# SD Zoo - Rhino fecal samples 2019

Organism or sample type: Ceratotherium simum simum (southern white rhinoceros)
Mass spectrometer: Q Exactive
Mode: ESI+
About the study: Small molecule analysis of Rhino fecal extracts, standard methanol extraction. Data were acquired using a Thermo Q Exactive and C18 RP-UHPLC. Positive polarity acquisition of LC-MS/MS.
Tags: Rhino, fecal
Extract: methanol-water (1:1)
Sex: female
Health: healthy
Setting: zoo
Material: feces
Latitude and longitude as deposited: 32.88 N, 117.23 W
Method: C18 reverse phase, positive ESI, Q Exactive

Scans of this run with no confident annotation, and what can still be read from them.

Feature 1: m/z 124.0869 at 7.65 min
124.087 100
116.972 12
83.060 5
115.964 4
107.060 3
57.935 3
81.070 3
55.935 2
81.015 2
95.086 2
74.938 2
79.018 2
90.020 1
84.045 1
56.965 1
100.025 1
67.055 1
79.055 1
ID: The ion is C6H10N3+.

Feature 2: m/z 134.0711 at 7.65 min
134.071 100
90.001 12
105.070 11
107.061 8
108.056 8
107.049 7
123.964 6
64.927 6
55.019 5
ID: Best ion formula, uncertain: C7H8N3+. A better scan would help confirm this.

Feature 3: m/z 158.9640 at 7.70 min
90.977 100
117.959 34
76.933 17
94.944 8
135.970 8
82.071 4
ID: Likely inorganic or metal-containing ion. Confidence 0.80.
